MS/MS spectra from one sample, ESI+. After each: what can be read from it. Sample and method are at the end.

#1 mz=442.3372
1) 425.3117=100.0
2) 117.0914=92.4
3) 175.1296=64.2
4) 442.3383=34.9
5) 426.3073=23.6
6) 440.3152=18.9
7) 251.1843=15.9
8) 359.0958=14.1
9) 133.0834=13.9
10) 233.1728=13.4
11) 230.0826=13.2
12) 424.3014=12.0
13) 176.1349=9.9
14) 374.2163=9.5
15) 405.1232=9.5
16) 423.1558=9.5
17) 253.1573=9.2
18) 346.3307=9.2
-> Tentative composition C21H48NO8+. Likely class: Organooxygen compounds. Estimated probability 0.61. Elutes at 242 s.
Peaks: 442.3383 = C21H48NO8+ (precursor); 426.3073 = C20H44NO8+ (CH4 lost); 425.3117 = C21H45O8+ (NH3 lost); 346.3307 = C20H44NO3+ (CH4O5 lost); 251.1843 = C12H27O5+; 233.1728 = C12H25O4+; 117.0914 = C6H13O2+

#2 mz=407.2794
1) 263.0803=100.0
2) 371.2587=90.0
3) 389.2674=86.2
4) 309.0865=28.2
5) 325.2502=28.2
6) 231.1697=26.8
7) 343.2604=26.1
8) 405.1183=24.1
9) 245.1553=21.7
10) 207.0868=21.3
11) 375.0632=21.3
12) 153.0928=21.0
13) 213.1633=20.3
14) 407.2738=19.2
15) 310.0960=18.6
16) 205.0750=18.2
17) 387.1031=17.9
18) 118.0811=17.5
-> Ion formula C24H39O5+; adduct and structure open. Elutes at 237 s.

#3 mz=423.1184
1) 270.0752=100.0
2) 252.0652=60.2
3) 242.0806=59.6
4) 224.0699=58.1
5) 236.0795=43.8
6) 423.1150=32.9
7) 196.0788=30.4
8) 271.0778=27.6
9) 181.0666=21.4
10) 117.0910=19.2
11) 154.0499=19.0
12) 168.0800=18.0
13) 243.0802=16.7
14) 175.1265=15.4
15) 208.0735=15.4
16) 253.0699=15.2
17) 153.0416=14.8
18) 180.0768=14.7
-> Low-mass fragments fit 154.0499 C7H8NO3+, 117.0910 C6H13O2+. Elutes at 243 s.

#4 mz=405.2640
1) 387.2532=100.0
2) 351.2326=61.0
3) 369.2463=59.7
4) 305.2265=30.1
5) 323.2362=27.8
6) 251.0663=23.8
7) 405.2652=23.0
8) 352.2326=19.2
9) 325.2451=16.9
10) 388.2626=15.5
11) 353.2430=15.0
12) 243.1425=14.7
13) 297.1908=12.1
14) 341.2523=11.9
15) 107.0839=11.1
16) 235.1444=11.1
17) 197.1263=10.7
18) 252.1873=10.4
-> Ion formula C24H37O5+; adduct and structure open. Elutes at 246 s.

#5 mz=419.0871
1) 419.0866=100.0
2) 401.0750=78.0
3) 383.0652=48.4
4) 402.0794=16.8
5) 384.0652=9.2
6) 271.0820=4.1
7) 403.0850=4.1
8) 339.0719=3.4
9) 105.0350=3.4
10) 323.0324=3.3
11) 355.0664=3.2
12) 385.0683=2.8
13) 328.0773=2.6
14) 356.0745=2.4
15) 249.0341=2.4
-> Losses from the precursor: H2O to 401.0750, 2 H2O to 383.0652. Elutes at 237 s.

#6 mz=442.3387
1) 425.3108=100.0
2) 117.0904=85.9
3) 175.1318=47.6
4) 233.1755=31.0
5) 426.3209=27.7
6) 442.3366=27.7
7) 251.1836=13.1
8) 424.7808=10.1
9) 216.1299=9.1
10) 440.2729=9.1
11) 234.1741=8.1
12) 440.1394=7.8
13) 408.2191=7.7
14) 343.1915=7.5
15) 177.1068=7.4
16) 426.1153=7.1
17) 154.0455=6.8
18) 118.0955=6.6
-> [M+NH4]+ of C21H44O8; a weak lead is PPG (7), CC(O)COC(C)COC(C)COC(C)COC(C)COC(C)COC(C)CO or something close to it. This scan alone may not settle the call. Estimated probability 0.62. Elutes at 243 s.
Peaks: 442.3366 = C21H48NO8+ (precursor); 425.3108 = C21H45O8+ (NH3 lost); 251.1836 = C12H27O5+; 233.1755 = C12H25O4+; 175.1318 = C9H19O3+; 117.0904 = C6H13O2+
Candidates for C21H44O8 [M+NH4]+, with the chance of each: PPG (7), CC(O)COC(C)COC(C)COC(C)COC(C)COC(C)COC(C)CO, p=0.37; CC(O)COCC(C)OCC(C)OCC(C)OCC(C)OCC(C)OCC(C)O, p=0.05; other, p=0.58

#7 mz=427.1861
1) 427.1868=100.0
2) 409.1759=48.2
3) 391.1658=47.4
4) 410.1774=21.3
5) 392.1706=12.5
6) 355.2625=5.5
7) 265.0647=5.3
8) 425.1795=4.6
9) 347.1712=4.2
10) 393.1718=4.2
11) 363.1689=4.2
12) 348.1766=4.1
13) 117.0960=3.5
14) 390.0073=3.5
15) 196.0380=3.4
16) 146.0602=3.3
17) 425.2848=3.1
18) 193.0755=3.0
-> C23H27N2O6+; most likely C23H26N2O6 as [M+H]+. No structure assigned. Estimated probability 0.90. Elutes at 247 s.
Peaks: 427.1868 = C23H27N2O6+ (precursor); 409.1759 = C23H25N2O5+ (H2O lost); 391.1658 = C23H23N2O4+ (2 H2O lost); 363.1689 = C22H23N2O3+ (CH2O2 + H2O lost); 193.0755 = C13H9N2+; 146.0602 = C9H8NO+

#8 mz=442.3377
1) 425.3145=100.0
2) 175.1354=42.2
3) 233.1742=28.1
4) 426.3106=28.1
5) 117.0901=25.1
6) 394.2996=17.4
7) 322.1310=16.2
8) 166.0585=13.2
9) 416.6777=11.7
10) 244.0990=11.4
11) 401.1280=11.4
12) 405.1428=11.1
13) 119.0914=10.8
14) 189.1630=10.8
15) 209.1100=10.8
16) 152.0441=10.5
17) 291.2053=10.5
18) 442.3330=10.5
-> Tentative composition C21H48NO8+. This scan alone may not settle the call. Elutes at 241 s.

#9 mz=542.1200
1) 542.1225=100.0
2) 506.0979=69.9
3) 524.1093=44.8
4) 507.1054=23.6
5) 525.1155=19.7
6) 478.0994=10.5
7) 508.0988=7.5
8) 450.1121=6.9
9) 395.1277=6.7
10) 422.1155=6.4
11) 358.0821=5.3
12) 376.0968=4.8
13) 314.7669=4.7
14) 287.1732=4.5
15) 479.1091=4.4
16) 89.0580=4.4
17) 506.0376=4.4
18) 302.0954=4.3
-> Losses from the precursor: H2O to 524.1093, 2 H2O to 506.0979. Elutes at 240 s.

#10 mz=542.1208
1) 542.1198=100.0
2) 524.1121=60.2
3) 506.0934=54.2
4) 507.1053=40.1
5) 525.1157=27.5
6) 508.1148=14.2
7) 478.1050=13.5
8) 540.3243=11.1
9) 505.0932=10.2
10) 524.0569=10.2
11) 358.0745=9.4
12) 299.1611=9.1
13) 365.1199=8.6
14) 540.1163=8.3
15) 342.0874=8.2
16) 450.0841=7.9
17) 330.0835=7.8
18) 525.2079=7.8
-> Ranked ion formulas (unconfirmed): C22H22F2N3O11+, score 0.08. Losses from the precursor: CH2O2 + H2O to 478.1050. Elutes at 238 s.

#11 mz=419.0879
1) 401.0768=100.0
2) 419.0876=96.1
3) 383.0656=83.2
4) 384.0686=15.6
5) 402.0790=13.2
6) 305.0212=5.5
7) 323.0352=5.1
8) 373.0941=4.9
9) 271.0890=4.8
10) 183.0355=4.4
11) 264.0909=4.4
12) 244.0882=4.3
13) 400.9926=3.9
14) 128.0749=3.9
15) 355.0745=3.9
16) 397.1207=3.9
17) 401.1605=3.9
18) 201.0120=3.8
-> Ranked ion formulas (unconfirmed): C17H18F3N2O5S+, score 0.12. Losses from the precursor: H2O to 401.0768, 2 H2O to 383.0656. Elutes at 237 s.

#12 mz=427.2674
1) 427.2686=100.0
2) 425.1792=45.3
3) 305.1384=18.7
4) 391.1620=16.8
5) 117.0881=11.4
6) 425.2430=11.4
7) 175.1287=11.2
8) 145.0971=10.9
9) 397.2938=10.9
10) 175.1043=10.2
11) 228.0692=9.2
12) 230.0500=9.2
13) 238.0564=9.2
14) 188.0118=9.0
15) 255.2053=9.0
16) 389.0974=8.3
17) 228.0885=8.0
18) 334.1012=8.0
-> No annotation. Elutes at 244 s.

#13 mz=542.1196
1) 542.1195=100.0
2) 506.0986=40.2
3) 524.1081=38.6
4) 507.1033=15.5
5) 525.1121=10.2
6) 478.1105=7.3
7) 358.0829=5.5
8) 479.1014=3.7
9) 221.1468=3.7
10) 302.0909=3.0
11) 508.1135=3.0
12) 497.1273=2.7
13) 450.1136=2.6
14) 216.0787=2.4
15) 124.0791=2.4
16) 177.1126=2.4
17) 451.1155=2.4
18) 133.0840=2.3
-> Ranked ion formulas (unconfirmed): C28H20N3O9+, score 0.22. Losses from the precursor: H2O to 524.1081, 2 H2O to 506.0986. Elutes at 239 s.

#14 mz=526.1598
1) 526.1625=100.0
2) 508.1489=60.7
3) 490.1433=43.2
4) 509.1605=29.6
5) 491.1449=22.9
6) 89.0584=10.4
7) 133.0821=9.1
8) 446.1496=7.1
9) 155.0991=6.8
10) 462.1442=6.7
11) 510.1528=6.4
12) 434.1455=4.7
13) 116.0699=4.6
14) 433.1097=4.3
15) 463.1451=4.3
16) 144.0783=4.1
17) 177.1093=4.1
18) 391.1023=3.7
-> Losses from the precursor: H2O to 508.1489, CH2O2 + H2O to 462.1442. Low-mass fragments fit 116.0699 C5H10NO2+. Elutes at 241 s.

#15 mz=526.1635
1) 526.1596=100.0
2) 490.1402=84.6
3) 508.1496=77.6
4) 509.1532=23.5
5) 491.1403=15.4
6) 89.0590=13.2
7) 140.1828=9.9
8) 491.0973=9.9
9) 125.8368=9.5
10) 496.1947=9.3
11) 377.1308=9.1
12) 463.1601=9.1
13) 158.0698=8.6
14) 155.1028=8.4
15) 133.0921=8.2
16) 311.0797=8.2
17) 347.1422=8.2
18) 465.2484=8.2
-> Ranked ion formulas (unconfirmed): C26H28N3O7S+, score 0.20. Losses from the precursor: H2O to 508.1496, 2 H2O to 490.1402. Low-mass fragments fit 89.0590 C4H9O2+. Commonly read as 89.0590 (polyethylene glycol unit), though other structures fit. Elutes at 243 s.

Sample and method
Species: Homo sapiens
Instrument: maXis
Study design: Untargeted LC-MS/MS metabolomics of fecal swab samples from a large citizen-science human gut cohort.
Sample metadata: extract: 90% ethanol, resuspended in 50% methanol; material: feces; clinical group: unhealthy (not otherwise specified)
Dataset: AmericanGut3K dataset
